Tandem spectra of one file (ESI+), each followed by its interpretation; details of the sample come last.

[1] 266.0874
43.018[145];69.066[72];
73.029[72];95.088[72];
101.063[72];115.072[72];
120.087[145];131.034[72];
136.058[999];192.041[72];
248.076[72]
By mass alone: 73.029 C3H5O2+, 43.018 C2H3O+. The spectrum may be mixed. Retention time: 2.0 min.

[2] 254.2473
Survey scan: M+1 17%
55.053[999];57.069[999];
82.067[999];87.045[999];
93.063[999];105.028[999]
Ion formula probably C16H32NO+. This scan alone may not settle the call. Some main peaks are unassigned, so the spectrum may be mixed. Retention time: 1.9 min.

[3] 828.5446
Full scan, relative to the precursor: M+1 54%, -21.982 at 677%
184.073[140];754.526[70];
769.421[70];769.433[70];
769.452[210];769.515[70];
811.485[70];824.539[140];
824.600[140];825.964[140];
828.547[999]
Ion formula probably C46H80NNaO8P+. This ion alone may not settle the call. Retention time: 2.0 min.

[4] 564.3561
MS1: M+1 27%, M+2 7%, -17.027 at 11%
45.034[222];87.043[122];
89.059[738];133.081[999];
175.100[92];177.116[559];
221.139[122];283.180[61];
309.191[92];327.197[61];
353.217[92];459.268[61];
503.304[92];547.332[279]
The ion is C24H54NO13+. Class: Organooxygen compounds. This scan alone may not settle the call. Retention time: 2.0 min.
Peaks: m/z 547.332 C24H51O13+ | m/z 503.304 C22H47O12+ | m/z 309.191 C14H29O7+ | m/z 221.139 C10H21O5+ | m/z 89.059 C4H9O2+ | m/z 87.043 C4H7O2+ | m/z 45.034 C2H5O+

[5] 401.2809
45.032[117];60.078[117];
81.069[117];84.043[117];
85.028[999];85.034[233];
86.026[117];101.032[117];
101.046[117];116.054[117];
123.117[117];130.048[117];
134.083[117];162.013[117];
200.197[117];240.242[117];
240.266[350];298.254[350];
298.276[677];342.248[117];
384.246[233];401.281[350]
By mass alone: 123.117 C9H15+, 45.032 C2H5O+. The spectrum may be mixed. Retention time: 2.0 min.

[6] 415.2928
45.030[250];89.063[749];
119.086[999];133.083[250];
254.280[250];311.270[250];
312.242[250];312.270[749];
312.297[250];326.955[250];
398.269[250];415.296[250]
By mass alone: 119.086 C9H11+. The spectrum may be mixed. Retention time: 2.0 min.

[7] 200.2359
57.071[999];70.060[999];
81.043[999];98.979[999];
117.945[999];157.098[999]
Ion formula probably C13H30N+. This scan alone may not settle the call. Some main peaks are unassigned, so the spectrum may be mixed. The spectrum may be mixed. Retention time: 2.0 min.

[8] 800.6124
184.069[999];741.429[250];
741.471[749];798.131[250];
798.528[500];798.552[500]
Ion formula probably C45H87NO8P+. The spectrum may be mixed. Retention time: 2.0 min.

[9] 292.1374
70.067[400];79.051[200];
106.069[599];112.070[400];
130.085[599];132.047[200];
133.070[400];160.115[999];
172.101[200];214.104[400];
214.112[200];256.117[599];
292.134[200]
Neutral losses: 2 H2O to 256.117, C6H10O5 to 130.085. Tentative formulas, best first: C16H22NO2S+ (58% of fragment height). The spectrum may be mixed. Retention time: 2.0 min.

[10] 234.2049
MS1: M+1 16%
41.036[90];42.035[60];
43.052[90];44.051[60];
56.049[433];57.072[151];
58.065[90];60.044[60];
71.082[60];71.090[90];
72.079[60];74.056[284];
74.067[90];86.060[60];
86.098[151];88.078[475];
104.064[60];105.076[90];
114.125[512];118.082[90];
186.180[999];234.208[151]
Ion formula probably C12H28NO3+. The call may need more than this one scan. Some main peaks are unassigned, so the spectrum may be mixed. Retention time: 2.0 min.

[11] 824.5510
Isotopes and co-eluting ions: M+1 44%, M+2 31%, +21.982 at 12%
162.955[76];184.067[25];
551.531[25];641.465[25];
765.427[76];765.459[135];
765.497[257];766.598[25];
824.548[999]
Ion formula probably C44H84KNO8P+. This ion alone may not settle the call. Retention time: 2.0 min.

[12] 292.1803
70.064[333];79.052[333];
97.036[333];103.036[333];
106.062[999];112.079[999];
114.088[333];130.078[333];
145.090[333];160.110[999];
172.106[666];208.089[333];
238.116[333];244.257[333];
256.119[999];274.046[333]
The ion is C19H22N3+. This scan alone may not settle the call. Some main peaks are unassigned, so the spectrum may be mixed. The spectrum may be mixed. Retention time: 1.9 min.

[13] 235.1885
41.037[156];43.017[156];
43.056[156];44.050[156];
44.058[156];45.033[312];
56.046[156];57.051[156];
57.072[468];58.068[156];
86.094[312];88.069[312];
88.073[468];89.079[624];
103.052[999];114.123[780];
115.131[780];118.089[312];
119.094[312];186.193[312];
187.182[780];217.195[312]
By mass alone: 45.033 C2H5O+, 44.050 C2H6N+. The spectrum may be mixed. Retention time: 2.0 min.

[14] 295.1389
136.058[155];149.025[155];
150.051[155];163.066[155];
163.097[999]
Neutral losses: C5H8O4 to 163.097. Tentative formulas, best first: C13H19N4O4+ (85% of fragment height). The spectrum may be mixed. Retention time: 1.9 min.

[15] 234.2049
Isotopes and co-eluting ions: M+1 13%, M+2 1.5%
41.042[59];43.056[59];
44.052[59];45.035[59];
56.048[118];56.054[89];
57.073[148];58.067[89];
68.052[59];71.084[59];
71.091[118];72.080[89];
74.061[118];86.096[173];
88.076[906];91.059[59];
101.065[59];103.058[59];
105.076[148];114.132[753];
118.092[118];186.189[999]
Ion formula probably C12H28NO3+. The call may need more than this one scan. Some main peaks are unassigned, so the spectrum may be mixed. Retention time: 2.0 min.

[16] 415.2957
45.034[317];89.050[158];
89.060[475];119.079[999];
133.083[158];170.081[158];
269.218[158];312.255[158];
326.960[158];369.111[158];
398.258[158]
By mass alone: 89.060 C4H9O2+, 45.034 C2H5O+. Often a marker: 89.060 (polyethylene glycol unit); isomers are possible. Retention time: 1.9 min.

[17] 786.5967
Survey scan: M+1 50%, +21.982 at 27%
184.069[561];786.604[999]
Ion formula probably C44H85NO8P+. Retention time: 2.0 min.

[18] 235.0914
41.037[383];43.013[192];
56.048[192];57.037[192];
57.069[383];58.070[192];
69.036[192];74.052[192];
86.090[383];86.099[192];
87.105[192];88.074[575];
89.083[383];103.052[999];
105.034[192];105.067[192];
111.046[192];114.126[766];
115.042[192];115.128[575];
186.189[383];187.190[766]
By mass alone: 57.069 C4H9+, 56.048 C3H6N+, 41.037 C3H5+. The spectrum may be mixed. Retention time: 2.0 min.

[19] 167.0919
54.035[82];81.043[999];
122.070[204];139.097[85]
[M+H]+ of C7H10N4O; best candidate, uncertain: 4-amino-5-formamidomethyl-2-methylpyrimidine, Cc1ncc(CNC=O)c(N)n1. Retention time: 2.0 min.
Chance of each structure for C7H10N4O [M+H]+: 4-amino-5-formamidomethyl-2-methylpyrimidine, Cc1ncc(CNC=O)c(N)n1 (65%) | other (35%)
Peaks: m/z 139.097 C6H11N4+ | m/z 122.070 C6H8N3+ | m/z 81.043 C4H5N2+ | m/z 54.035 C3H4N+

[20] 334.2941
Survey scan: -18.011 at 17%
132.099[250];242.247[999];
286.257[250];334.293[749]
Ion formula probably C18H40NO4+. Retention time: 2.0 min.
Peaks: m/z 334.293 C18H40NO4+ precursor | m/z 242.247 C15H32NO+

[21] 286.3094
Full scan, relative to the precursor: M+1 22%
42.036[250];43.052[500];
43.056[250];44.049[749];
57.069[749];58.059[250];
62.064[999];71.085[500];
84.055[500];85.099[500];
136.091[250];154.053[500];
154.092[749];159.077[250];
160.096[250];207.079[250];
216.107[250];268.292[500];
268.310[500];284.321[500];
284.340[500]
Ion formula probably C18H40NO+. Retention time: 2.0 min.

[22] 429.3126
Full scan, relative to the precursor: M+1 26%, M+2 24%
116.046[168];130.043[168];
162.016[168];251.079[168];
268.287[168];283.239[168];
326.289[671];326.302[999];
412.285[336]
Neutral losses: NH3 to 412.285. Tentative formulas, best first: C23H45N2O3S+ (83% of fragment height). Retention time: 1.9 min.

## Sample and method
Species: Homo sapiens
Mass spectrometer: ABI Sciex 6600 TripleTOF
Material: Cultured cells
Strain: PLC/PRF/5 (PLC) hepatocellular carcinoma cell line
Genotype: circLARP2 knockout
Sample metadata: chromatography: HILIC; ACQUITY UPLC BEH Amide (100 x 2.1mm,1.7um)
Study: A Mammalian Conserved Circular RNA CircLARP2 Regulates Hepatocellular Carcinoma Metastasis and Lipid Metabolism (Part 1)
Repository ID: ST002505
